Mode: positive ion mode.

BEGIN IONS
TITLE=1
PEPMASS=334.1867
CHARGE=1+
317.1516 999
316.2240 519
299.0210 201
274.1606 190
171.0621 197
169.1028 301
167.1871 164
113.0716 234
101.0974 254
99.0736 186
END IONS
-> Composition C15H28NO7+; not identified further. A better scan would help confirm this. Much of the strong signal is not assigned to this ion. tR 3.4 min.

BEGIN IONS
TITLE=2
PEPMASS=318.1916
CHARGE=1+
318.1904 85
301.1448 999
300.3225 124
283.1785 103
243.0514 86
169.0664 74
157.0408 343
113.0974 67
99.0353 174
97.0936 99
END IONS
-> Composition C15H28NO6+; not identified further. A better scan would help confirm this. Much of the strong signal is not assigned to this ion. tR 3.1 min.

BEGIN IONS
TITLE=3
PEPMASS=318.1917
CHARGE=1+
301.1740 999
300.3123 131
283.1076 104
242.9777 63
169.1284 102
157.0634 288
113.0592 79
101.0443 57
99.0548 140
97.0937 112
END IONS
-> Composition C15H28NO6+; not identified further. A better scan would help confirm this. Much of the strong signal is not assigned to this ion. tR 3.7 min.

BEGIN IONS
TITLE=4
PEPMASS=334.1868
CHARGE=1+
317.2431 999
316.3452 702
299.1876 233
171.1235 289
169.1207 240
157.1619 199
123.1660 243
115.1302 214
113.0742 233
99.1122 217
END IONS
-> Best ion formula, uncertain: C15H28NO7+. A better scan would help confirm this. Much of the strong signal is not assigned to this ion. tR 3.7 min.

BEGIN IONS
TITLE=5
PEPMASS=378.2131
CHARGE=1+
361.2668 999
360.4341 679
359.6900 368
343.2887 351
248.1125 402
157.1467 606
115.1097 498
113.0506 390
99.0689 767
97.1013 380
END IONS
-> Best ion formula, uncertain: C17H32NO8+. A better scan would help confirm this. tR 3.4 min.

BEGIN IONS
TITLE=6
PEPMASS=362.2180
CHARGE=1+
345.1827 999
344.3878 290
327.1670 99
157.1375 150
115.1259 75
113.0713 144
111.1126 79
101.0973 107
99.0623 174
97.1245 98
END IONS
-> Composition C17H32NO7+; not identified further. A better scan would help confirm this. Much of the strong signal is not assigned to this ion. tR 3.3 min.

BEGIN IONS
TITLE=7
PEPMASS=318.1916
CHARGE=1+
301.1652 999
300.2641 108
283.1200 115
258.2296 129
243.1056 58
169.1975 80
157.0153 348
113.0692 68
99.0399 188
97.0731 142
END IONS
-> Composition C15H28NO6+; not identified further. A better scan would help confirm this. tR 3.5 min.

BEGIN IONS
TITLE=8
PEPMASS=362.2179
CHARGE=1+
204.1817 184
157.0856 221 C8H13O3+
131.0704 211 C6H11O3+
123.0807 214 C8H11O+
115.0753 285 C6H11O2+
113.0599 508 C6H9O2+
111.0805 281 C7H11O+
101.0596 434 C5H9O2+
99.0439 999 C5H7O2+
97.0647 717 C6H9O+
END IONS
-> Likely formula C17H28O7 ([M+NH4]+, ion C17H32NO7+). Confidence 0.78. tR 3.4 min.

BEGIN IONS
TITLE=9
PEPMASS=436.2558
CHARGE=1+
210.1852 182 C13H24NO+
157.0866 257 C8H13O3+
141.0919 191 C8H13O2+
123.0806 214 C8H11O+
115.0754 391 C6H11O2+
113.0599 578 C6H9O2+
111.0806 234 C7H11O+
101.0599 225 C5H9O2+
99.0440 999 C5H7O2+
97.0647 723 C6H9O+
END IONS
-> Best ion formula, uncertain: C20H38NO9+. This spectrum alone may not be enough to confirm it. Confidence 0.53. tR 3.3 min.

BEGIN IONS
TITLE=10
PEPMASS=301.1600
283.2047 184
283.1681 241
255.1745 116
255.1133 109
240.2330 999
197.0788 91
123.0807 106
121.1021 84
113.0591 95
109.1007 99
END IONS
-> Small ions: 121.1021 C9H13+, 109.1007 C8H13+. No formula scored well. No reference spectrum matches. tR 3.8 min.

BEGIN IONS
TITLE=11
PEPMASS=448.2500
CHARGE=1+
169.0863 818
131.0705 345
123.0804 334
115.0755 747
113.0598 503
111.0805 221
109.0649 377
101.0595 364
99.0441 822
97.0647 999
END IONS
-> Ranked ion formulas (unconfirmed): C28H34NO4+ (score 0.28, explains 93%). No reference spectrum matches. tR 3.2 min.

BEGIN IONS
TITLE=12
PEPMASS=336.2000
318.2114 404
268.2777 317
202.9578 283
131.0705 999 C6H11O3+
123.0807 456 C8H11O+
115.0763 447 C6H11O2+
113.0591 287 C6H9O2+
101.0604 318 C5H9O2+
99.0443 484 C5H7O2+
97.0645 748 C6H9O+
END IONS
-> Best ion formula, uncertain: C15H30NO7+. This ion alone may not settle the call. Confidence 0.74. tR 3.1 min.

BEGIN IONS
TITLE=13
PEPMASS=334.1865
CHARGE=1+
215.1272 364 C11H19O4+ (loss of C4H9NO3)
169.0865 547 C9H13O3+ (loss of C6H15NO4)
131.0700 550 C6H11O3+
123.0803 432 C8H11O+
115.0753 882 C6H11O2+
113.0596 725 C6H9O2+
111.0807 334 C7H11O+
101.0596 600 C5H9O2+
99.0440 975 C5H7O2+
97.0646 999 C6H9O+
END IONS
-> Likely formula C15H24O7 ([M+NH4]+, ion C15H28NO7+). A better scan would help confirm this. Confidence 0.75. tR 3.2 min.

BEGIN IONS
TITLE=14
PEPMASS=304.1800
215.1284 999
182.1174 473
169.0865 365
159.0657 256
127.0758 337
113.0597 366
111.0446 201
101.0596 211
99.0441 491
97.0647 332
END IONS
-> Small ions: 127.0758 C7H11O2+, 111.0446 C6H7O2+. No formula scored well. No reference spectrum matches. tR 3.1 min.

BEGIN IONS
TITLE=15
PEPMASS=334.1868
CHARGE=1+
215.1286 439 C11H19O4+ (loss of C4H9NO3)
169.0868 395 C9H13O3+ (loss of C6H15NO4)
131.0703 433 C6H11O3+
123.0808 278 C8H11O+
115.0754 600 C6H11O2+
113.0598 424 C6H9O2+
109.0646 361 C7H9O+
101.0599 562 C5H9O2+
99.0440 619 C5H7O2+
97.0648 999 C6H9O+
END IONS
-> Likely formula C15H24O7 ([M+NH4]+, ion C15H28NO7+). A better scan would help confirm this. Confidence 0.75. tR 3.7 min.

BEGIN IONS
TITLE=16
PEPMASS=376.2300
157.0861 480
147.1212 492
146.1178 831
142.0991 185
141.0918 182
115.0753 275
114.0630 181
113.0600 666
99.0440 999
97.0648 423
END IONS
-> Ranked ion formulas (unconfirmed): C16H35NNaO7+ (score 0.81, explains 86%). Top candidate: [M+Na]+ of C16H35NO7. If C16H35NNaO7+: fragments: 157.0861 C8H13O3+, 146.1178 C7H16NO2+, 141.0918 C8H13O2+, 115.0753 C6H11O2+, 113.0600 C6H9O2+, 99.0440 C5H7O2+, 97.0648 C6H9O+. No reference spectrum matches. tR 3.2 min.

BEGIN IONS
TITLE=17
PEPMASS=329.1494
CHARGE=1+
329.1537 173 C18H21N2O4+ precursor
311.1552 69
297.1007 999 C17H15NO4+•
269.1614 31
252.9222 37
END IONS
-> Likely formula C18H20N2O4 ([M+H]+, ion C18H21N2O4+). A better scan would help confirm this. Confidence 0.88. tR 3.3 min.
Structure candidates for C18H20N2O4 [M+H]+, most likely first: C=CC1=C(C)C(=O)NC1=Cc1[nH]c(C=O)c(CCC(=O)OC)c1C (6%); CCC1=C2CCc3c([nH]c(C=O)c3CCC(=O)OC)C=C2NC1=O (6%); C=CC1=C(C)C(=Cc2[nH]c(C=O)c(CCC(=O)OC)c2C)NC1=O (6%); other (82%)

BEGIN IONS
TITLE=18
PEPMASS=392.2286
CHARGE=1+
204.0472 937
203.0442 397 C8H5N5O2+•
131.0706 293 C6H11O3+
123.0809 440 C8H11O+
115.0753 638 C6H11O2+
113.0597 494 C6H9O2+
111.0804 263 C7H11O+
101.0597 424 C5H9O2+
99.0440 999 C5H7O2+
97.0647 821 C6H9O+
END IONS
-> Best ion formula, uncertain: C19H30N5O4+. A better scan would help confirm this. Confidence 0.62. tR 3.1 min.

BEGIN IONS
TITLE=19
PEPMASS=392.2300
169.0858 202 C9H13O3+
157.0864 308 C8H13O3+
131.0704 268 C6H11O3+
127.0754 264 C7H11O2+
123.0807 256 C8H11O+
115.0755 508 C6H11O2+
113.0598 758 C6H9O2+
101.0599 286 C5H9O2+
99.0440 999 C5H7O2+
97.0647 727 C6H9O+
END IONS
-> Best ion formula, uncertain: C18H34NO8+. Confidence 0.64. tR 3.5 min.

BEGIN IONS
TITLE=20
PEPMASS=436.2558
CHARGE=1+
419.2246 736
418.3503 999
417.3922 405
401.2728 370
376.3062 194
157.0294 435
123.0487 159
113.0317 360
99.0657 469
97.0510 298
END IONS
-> Small ions: 99.0657 C3H7N4+. No formula scored well. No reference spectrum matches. tR 3.3 min.

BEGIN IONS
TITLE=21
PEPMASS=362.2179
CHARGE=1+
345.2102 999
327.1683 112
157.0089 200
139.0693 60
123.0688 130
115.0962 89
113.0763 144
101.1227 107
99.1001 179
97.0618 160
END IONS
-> Composition C17H32NO7+; not identified further. A better scan would help confirm this. Much of the strong signal is not assigned to this ion. tR 3.9 min.

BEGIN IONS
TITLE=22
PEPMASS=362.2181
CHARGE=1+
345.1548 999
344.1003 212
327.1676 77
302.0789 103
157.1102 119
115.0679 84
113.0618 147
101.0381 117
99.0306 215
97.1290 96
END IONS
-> Composition C17H32NO7+; not identified further. A better scan would help confirm this. tR 3.7 min.

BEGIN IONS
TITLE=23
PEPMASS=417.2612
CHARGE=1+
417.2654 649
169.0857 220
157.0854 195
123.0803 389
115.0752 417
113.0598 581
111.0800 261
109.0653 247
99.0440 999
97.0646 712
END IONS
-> Small ions: 109.0653 C7H9O+. Ranked ion formulas (unconfirmed): C25H37O5+ (score 0.18, explains 86%); C23H38NaO5+ (score 0.12, explains 86%). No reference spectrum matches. tR 3.4 min.

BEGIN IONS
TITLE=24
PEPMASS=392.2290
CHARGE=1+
169.0872 207
131.0703 335 C6H11O3+
123.0806 404 C8H11O+
115.0753 400 C6H11O2+
113.0599 915 C6H9O2+
111.0803 211 C7H11O+
111.0441 201 C6H7O2+
101.0593 379 C5H9O2+
99.0440 999 C5H7O2+
97.0646 914 C6H9O+
END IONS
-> Best ion formula, uncertain: C18H34NO8+. Confidence 0.64. tR 3.3 min.

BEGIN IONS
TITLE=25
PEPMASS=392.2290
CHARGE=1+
169.0864 193 C9H13O3+
149.0231 170 C8H5O3+
141.0932 184
131.0703 192 C6H11O3+
115.0754 412 C6H11O2+
113.0597 565 C6H9O2+
109.1011 168 C8H13+
101.0599 397 C5H9O2+
99.0441 999 C5H7O2+
97.0648 744 C6H9O+
END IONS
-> Best ion formula, uncertain: C18H34NO8+. Confidence 0.64. tR 3.7 min.

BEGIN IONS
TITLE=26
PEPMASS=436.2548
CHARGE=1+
210.1858 217 C13H24NO+
157.0866 202 C8H13O3+
141.0913 289 C8H13O2+
123.0803 322 C8H11O+
115.0756 362 C6H11O2+
113.0600 443 C6H9O2+
111.0807 198 C7H11O+
101.0596 383 C5H9O2+
99.0441 999 C5H7O2+
97.0647 617 C6H9O+
END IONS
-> Best ion formula, uncertain: C20H38NO9+. This spectrum alone may not be enough to confirm it. Confidence 0.64. tR 3.5 min.

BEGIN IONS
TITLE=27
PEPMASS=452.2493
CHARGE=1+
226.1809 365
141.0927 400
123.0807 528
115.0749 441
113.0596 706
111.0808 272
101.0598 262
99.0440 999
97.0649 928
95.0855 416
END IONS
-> Small ions: 111.0808 C7H11O+, 95.0855 C7H11+. No formula scored well. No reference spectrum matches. tR 3.5 min.

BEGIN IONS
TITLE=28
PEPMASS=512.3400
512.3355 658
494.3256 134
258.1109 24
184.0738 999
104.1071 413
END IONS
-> Ranked ion formulas (unconfirmed): C31H46NO5+ (score 0.56, explains 93%). If C31H46NO5+: fragment formulas: 494.3256 C31H44NO4+, 104.1071 C5H14NO+. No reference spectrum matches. tR 3.7 min.

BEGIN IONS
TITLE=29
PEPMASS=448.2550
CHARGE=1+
169.0865 739 C9H13O3+
131.0705 385 C6H11O3+
123.0804 304 C8H11O+
115.0756 898 C6H11O2+
113.0598 455 C6H9O2+
111.0807 256 C7H11O+
109.0649 356 C7H9O+
101.0599 356 C5H9O2+
99.0441 694 C5H7O2+
97.0648 999 C6H9O+
END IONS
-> Best ion formula, uncertain: C21H38NO9+. Confidence 0.59. tR 3.5 min.

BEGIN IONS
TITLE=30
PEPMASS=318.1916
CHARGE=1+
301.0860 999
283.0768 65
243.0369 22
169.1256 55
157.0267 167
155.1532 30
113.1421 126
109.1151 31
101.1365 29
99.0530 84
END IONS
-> Best ion formula, uncertain: C15H28NO6+. A better scan would help confirm this. Much of the strong signal is not assigned to this ion. tR 3.8 min.

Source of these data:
Instrument: LTQ Velos ETD
Study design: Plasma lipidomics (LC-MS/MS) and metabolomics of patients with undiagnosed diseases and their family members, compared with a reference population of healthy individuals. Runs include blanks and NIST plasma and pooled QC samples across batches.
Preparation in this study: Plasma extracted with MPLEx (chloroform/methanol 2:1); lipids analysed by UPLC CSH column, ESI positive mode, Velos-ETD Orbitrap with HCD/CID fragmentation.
Run type: pooled QC
Method: LC-MS/MS lipidomics, positive mode
Study: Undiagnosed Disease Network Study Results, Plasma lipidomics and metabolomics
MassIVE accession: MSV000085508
